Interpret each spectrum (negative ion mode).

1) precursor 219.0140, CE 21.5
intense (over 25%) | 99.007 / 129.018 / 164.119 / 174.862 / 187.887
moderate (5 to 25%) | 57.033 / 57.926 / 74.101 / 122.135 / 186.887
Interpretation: Best ion formula, uncertain: C7H7O8-. A better scan would help confirm this. The spectrum may be mixed. It comes off at 246 s.

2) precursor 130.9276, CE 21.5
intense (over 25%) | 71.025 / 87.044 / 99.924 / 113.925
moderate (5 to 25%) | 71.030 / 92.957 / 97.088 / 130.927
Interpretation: Reads as inorganic or metal-containing ion. A better scan would help confirm this. Estimated probability 0.78. It comes off at 242 s.

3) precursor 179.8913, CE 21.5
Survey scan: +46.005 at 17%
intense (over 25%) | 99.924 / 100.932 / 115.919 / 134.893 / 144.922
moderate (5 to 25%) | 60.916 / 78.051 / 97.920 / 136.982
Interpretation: Reads as inorganic or metal-containing ion. Estimated probability 0.80. It comes off at 243 s.

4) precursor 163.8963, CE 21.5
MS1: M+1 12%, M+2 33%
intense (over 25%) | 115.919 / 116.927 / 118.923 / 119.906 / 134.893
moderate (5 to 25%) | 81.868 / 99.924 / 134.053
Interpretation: Reads as inorganic or metal-containing ion. Estimated probability 0.80. It comes off at 244 s.

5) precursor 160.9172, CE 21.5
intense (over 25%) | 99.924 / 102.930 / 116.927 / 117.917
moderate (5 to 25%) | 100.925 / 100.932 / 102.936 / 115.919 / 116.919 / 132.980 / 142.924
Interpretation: Reads as inorganic or metal-containing ion. Estimated probability 0.80. The spectrum may be mixed. It comes off at 242 s.

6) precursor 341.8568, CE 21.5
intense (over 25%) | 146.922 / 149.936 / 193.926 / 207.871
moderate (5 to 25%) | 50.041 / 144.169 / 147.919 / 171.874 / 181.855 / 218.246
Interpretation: Reads as inorganic or metal-containing ion. Estimated probability 0.80. It comes off at 242 s.

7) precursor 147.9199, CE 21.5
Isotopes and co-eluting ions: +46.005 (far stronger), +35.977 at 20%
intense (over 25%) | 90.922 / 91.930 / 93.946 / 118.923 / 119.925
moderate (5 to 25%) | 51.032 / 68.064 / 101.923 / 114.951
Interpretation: Reads as inorganic or metal-containing ion. Estimated probability 0.80. It comes off at 245 s.

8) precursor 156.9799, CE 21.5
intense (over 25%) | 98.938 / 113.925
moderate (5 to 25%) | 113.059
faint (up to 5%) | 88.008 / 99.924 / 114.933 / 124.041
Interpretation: Reads as inorganic or metal-containing ion. Estimated probability 0.80. It comes off at 242 s.

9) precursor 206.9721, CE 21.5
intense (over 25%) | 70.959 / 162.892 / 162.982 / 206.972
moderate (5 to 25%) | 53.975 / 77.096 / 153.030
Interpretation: Reads as inorganic or metal-containing ion. A better scan would help confirm this. Estimated probability 0.78. It comes off at 242 s.

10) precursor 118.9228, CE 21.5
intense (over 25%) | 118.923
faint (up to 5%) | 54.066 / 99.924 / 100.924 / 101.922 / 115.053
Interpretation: Reads as inorganic or metal-containing ion. Estimated probability 0.65. It comes off at 246 s.

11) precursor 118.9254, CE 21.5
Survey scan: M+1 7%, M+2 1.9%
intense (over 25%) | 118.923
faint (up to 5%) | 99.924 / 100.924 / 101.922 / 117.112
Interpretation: Reads as inorganic or metal-containing ion. Estimated probability 0.80. It comes off at 245 s.

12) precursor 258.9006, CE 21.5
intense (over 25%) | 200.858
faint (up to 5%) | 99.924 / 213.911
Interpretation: Reads as inorganic or metal-containing ion. A better scan would help confirm this. Estimated probability 0.78. It comes off at 242 s.

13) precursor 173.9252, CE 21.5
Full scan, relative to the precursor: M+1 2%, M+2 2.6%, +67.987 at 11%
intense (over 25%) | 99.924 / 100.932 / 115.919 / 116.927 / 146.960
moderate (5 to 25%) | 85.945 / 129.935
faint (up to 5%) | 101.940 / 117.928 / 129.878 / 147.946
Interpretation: Reads as inorganic or metal-containing ion. Estimated probability 0.80. It comes off at 244 s.

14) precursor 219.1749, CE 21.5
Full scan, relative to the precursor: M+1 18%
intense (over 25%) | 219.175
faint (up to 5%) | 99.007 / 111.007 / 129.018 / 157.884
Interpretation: Best ion formula, uncertain: C15H23O-. A better scan would help confirm this. It comes off at 243 s.

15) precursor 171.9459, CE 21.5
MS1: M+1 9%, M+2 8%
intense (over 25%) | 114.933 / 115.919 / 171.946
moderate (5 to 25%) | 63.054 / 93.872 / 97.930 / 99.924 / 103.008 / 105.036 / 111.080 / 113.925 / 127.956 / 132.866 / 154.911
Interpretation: Reads as inorganic or metal-containing ion. Estimated probability 0.80. It comes off at 245 s.

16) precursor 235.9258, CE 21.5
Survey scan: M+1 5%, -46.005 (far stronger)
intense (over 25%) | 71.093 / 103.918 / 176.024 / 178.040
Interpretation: Reads as inorganic or metal-containing ion. A better scan would help confirm this. Estimated probability 0.78. It comes off at 245 s.

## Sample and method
Source: Solanum lycopersicum
Mass spectrometer: Thermo Q Exactive Plus Orbitrap
Study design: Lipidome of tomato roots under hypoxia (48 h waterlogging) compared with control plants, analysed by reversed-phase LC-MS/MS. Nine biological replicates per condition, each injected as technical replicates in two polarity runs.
Method: C30 reversed phase, negative mode
Extract: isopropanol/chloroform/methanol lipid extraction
Strain: Moneymaker
Material: roots
Treatment: hypoxia (48 h waterlogging)
Project: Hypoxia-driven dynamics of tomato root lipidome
